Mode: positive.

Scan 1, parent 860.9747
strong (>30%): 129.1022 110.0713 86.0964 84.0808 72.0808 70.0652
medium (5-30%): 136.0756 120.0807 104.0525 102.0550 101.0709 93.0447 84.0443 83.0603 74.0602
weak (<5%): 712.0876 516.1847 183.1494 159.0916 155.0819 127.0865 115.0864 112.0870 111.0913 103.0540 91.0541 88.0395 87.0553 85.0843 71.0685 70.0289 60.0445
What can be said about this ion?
By mass alone: 136.0756 C8H10NO+, 129.1022 C6H13N2O+, 120.0807 C8H10N+, 110.0713 C5H8N3+, 102.0550 C4H8NO2+, 101.0709 C4H9N2O+, 93.0447 C5H5N2+, 86.0964 C5H12N+, 84.0808 C5H10N+, 84.0443 C4H6NO+, 83.0603 C4H7N2+, 74.0602 C3H8NO+, 72.0808 C4H10N+, 70.0652 C4H8N+. It comes off at 369 s.

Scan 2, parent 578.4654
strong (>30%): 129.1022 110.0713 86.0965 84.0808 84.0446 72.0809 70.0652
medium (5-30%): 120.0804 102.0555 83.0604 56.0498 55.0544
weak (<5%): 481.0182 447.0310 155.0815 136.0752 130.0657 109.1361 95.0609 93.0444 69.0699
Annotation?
By mass alone: 129.1022 C6H13N2O+, 120.0804 C8H10N+, 110.0713 C5H8N3+, 102.0555 C4H8NO2+, 86.0965 C5H12N+, 84.0808 C5H10N+, 84.0446 C4H6NO+, 83.0604 C4H7N2+, 72.0809 C4H10N+, 70.0652 C4H8N+, 56.0498 C3H6N+, 55.0544 C4H7+. It comes off at 375 s.

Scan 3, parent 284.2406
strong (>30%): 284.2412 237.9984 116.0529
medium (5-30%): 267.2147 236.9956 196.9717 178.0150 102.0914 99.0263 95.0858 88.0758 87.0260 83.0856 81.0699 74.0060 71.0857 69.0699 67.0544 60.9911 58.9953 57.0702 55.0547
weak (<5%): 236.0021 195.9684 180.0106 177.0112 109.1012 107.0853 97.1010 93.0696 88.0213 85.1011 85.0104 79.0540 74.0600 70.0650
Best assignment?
Losses from the precursor: NH3 to 267.2147. By mass alone: 109.1012 C8H13+, 97.1010 C7H13+, 95.0858 C7H11+, 85.1011 C6H13+, 83.0856 C6H11+, 81.0699 C6H9+, 79.0540 C6H7+, 74.0600 C3H8NO+, 71.0857 C5H11+, 70.0650 C4H8N+, 69.0699 C5H9+, 67.0544 C5H7+, 57.0702 C4H9+, 55.0547 C4H7+. It comes off at 214 s.

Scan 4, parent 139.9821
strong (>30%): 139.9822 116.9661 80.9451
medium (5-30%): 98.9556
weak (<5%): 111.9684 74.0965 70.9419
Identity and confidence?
Reads as inorganic or metal-containing ion. Confidence 0.80. It comes off at 450 s.

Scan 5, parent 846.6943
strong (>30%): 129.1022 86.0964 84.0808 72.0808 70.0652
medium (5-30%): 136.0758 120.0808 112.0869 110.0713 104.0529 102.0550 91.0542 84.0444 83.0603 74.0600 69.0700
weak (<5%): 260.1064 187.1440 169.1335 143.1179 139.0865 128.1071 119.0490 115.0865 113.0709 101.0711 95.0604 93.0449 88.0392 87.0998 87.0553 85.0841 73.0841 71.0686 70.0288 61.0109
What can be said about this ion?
By mass alone: 136.0758 C8H10NO+, 129.1022 C6H13N2O+, 120.0808 C8H10N+, 112.0869 C5H10N3+, 110.0713 C5H8N3+, 102.0550 C4H8NO2+, 91.0542 C7H7+, 86.0964 C5H12N+, 84.0808 C5H10N+, 84.0444 C4H6NO+, 83.0603 C4H7N2+, 74.0600 C3H8NO+, 72.0808 C4H10N+, 70.0652 C4H8N+, 69.0700 C5H9+. It comes off at 370 s.

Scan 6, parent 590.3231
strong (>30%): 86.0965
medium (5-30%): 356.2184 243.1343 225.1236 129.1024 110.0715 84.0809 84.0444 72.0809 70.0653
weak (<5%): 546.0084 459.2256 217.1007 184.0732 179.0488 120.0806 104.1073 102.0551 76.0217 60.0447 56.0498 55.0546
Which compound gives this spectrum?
By mass alone: 129.1024 C6H13N2O+, 110.0715 C5H8N3+, 86.0965 C5H12N+, 84.0809 C5H10N+, 84.0444 C4H6NO+, 72.0809 C4H10N+, 70.0653 C4H8N+. It comes off at 162 s.

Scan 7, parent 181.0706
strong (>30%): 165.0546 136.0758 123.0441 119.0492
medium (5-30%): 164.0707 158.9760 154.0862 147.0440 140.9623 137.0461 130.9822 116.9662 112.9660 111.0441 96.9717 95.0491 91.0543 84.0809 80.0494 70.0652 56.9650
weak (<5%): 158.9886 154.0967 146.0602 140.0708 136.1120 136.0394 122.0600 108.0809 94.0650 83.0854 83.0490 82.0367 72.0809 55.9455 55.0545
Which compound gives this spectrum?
Composition C6H13O6+; not identified further. A better scan would help confirm this. Much of the strong signal is not assigned to this ion. It comes off at 136 s.

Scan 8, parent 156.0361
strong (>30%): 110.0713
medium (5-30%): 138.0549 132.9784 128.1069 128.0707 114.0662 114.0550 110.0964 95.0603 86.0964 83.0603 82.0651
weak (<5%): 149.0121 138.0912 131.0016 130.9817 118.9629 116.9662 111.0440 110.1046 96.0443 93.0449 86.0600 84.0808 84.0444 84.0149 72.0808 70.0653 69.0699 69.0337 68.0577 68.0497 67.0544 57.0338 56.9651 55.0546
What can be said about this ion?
By mass alone: 95.0603 C5H7N2+, 83.0603 C4H7N2+, 82.0651 C5H8N+. It comes off at 49 s.

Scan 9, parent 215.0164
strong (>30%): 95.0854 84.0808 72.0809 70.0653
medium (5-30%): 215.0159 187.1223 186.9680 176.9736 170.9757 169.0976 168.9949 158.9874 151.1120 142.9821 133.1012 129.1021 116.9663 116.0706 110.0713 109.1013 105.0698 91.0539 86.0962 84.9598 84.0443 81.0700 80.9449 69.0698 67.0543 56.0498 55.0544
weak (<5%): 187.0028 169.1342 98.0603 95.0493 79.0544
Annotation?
Unknown. It comes off at 65 s.

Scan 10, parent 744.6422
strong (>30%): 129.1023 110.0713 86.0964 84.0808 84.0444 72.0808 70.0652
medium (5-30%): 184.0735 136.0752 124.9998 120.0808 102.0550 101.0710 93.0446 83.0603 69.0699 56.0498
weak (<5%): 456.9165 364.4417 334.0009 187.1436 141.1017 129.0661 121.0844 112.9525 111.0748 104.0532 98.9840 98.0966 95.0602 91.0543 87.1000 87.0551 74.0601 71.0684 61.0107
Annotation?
By mass alone: 129.1023 C6H13N2O+, 120.0808 C8H10N+, 110.0713 C5H8N3+, 102.0550 C4H8NO2+, 101.0710 C4H9N2O+, 93.0446 C5H5N2+, 86.0964 C5H12N+, 84.0808 C5H10N+, 84.0444 C4H6NO+, 83.0603 C4H7N2+, 72.0808 C4H10N+, 70.0652 C4H8N+, 69.0699 C5H9+, 56.0498 C3H6N+. It comes off at 359 s.

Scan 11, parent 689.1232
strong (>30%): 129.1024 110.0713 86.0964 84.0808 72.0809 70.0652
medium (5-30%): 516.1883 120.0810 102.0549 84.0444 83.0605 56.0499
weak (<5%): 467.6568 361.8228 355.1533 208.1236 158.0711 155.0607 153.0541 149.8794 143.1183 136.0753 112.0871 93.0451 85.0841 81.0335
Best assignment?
By mass alone: 129.1024 C6H13N2O+, 120.0810 C8H10N+, 110.0713 C5H8N3+, 102.0549 C4H8NO2+, 86.0964 C5H12N+, 84.0808 C5H10N+, 84.0444 C4H6NO+, 83.0605 C4H7N2+, 72.0809 C4H10N+, 70.0652 C4H8N+, 56.0499 C3H6N+. It comes off at 377 s.

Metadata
Source: Mus musculus
MS platform: Q Exactive
Run details: method: reverse phase C8, positive ESI, Q Exactive Plus, ddMS2; material: large intestine tissue; treatment: uninfected control; health: healthy; time: 12 days post infection; setting: 2.5 cm from anus
Data set: Mice GIMap Large-Intestine Positive
